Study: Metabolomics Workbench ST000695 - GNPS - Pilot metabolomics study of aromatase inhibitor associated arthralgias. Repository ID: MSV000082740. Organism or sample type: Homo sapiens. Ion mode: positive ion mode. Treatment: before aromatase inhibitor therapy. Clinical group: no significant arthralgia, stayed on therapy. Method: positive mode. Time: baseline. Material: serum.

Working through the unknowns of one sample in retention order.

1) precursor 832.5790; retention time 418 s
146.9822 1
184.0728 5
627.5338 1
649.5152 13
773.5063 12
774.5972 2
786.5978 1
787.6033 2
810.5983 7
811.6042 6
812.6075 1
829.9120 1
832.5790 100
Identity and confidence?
Probably PC 38:4, C46H84NO8P, as [M+Na]+. Another ion of the same compound would help confirm this.
Fragment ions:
  146.9822 C2H5NaO4P+
  773.5063 C43H75NaO8P+ loss of C3H9N
  832.5790 C46H84NNaO8P+ precursor

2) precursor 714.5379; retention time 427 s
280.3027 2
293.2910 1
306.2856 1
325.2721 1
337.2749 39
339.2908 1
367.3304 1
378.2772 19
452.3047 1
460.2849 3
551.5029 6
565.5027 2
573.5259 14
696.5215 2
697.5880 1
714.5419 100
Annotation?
Best ion formula, uncertain: C40H77NO7P+.
Fragment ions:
  337.2749 C21H37O3+
  378.2772 C19H41NO4P+
  460.2849 C23H43NO6P+
  551.5029 C35H67O4+
  565.5027 C39H65O2+
  573.5259 C38H69O3+
  714.5419 C40H77NO7P+ precursor

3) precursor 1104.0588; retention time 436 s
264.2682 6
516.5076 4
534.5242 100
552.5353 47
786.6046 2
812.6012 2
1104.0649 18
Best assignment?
Best ion formula, uncertain: C70H139N2O6+. Much of the strong signal is not assigned to this ion.

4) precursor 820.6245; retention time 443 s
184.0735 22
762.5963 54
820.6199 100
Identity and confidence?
Best ion formula, uncertain: C48H87NO7P+. Class: Glycerophospholipids. A better scan would help confirm this.
Fragment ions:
  184.0735 C5H15NO4P+
  762.5963 C46H83O6P+•
  820.6199 C48H87NO7P+ precursor

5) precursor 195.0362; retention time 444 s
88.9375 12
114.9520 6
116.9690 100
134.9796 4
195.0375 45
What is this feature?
Reads as inorganic or metal-containing ion.

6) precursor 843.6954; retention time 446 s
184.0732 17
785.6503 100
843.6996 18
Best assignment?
Probably PC O-40:3, C48H92NO7P, as [M+NH4]+. A better scan would help confirm this.
Fragment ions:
  184.0732 C5H15NO4P+
  785.6503 C45H90N2O6P+ loss of C3H6O
  843.6996 C48H96N2O7P+ precursor

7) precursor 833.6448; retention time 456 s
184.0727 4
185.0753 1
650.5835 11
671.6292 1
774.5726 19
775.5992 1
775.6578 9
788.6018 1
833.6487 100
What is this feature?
The ion is C47H91N2NaO6P+.

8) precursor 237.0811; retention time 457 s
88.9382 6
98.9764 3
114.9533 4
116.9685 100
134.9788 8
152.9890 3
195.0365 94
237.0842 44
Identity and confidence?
Likely calcium adduct ion: CaC8H21O3S+.

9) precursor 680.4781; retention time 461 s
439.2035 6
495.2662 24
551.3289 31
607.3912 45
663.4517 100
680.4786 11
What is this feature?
[M+NH4]+ of C42H63O4P; probably Tris(2,4-di-tert-butylphenyl)phosphate, CC(C)(C)c1ccc(OP(=O)(Oc2ccc(C(C)(C)C)cc2C(C)(C)C)Oc2ccc(C(C)(C)C)cc2C(C)(C)C)c(C(C)(C)C)c1 or a near isomer. Class: Organic phosphoric acids and derivatives.
Candidates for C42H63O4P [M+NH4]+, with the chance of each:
  Tris(2,4-di-tert-butylphenyl)phosphate, CC(C)(C)c1ccc(OP(=O)(Oc2ccc(C(C)(C)C)cc2C(C)(C)C)Oc2ccc(C(C)(C)C)cc2C(C)(C)C)c(C(C)(C)C)c1 (36%)
  tris(3,5-ditert-butylphenyl) phosphate, CC(C)(C)c1cc(OP(=O)(Oc2cc(C(C)(C)C)cc(C(C)(C)C)c2)Oc2cc(C(C)(C)C)cc(C(C)(C)C)c2)cc(C(C)(C)C)c1 (4%)
  something else (60%)
Fragment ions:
  439.2035 C26H32O4P+
  495.2662 C30H40O4P+
  551.3289 C34H48O4P+
  607.3912 C38H56O4P+ loss of C4H11N
  663.4517 C42H64O4P+ loss of NH3
  680.4786 C42H67NO4P+ precursor

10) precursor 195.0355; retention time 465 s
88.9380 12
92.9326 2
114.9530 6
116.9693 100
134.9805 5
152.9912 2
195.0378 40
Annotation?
Reads as inorganic or metal-containing ion.

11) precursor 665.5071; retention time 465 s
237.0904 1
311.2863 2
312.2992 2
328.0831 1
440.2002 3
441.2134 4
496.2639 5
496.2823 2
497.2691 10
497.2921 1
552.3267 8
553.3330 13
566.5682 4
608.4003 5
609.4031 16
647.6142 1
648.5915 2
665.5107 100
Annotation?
The ion is C41H70NaO5+. Another ion of the same compound would help confirm this.

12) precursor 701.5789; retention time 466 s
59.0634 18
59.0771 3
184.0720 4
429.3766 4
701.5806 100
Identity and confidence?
Best ion formula, uncertain: C43H77N2O5+. Another ion of the same compound would help confirm this.

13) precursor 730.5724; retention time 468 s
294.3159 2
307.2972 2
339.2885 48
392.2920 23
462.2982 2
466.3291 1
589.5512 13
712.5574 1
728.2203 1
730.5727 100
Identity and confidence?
A weak lead: PE O-36:2, C41H80NO7P, [M+H]+.
Fragment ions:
  294.3159 C20H40N+
  339.2885 C21H39O3+
  392.2920 C20H43NO4P+
  462.2982 C23H45NO6P+
  730.5727 C41H81NO7P+ precursor

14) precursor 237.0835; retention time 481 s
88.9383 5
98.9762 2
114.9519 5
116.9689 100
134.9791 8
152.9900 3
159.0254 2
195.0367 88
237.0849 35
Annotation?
Likely calcium adduct ion: CaC8H21O3S+.

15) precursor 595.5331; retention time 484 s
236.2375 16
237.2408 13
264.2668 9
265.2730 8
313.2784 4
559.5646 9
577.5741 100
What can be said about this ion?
Best ion formula, uncertain: C37H71O5+. Much of the strong signal is not assigned to this ion.

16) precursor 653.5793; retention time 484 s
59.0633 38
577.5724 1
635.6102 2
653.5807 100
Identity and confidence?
Best ion formula, uncertain: C39H77N2O5+. Another ion of the same compound would help confirm this.

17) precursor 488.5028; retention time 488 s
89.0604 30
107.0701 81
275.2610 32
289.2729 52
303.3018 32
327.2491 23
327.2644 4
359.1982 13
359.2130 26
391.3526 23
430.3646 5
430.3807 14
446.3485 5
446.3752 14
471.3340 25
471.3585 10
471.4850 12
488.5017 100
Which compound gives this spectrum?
The ion is C30H66NO3+. A better scan would help confirm this.

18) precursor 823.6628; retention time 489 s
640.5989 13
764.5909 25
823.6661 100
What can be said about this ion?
Lipid SM 41:1;O2 (C46H93N2O6P, [M+Na]+); chains and positions are not fixed.
Fragment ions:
  764.5909 C43H84NNaO6P+ loss of C3H9N
  823.6661 C46H93N2NaO6P+ precursor

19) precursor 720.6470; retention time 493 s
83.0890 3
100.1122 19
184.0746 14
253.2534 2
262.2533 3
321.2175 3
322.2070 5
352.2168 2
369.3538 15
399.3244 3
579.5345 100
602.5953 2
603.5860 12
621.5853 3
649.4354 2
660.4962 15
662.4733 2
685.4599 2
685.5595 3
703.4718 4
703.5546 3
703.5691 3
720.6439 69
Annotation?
Best ion formula, uncertain: C45H86NO5+. A better scan would help confirm this.
Candidates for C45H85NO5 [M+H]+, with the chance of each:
  CCCCCCCCC=CCCCCCCCC(=O)OCC(COCCN(CC)CC)OC(=O)CCCCCCCC=CCCCCCCCC (18%)
  something else (82%)
Fragment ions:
  100.1122 C6H14N+
  184.0746 C9H12O4+•
  369.3538 C27H45+
  579.5345 C37H71O4+
  603.5860 C44H75+
  720.6439 C45H86NO5+ precursor
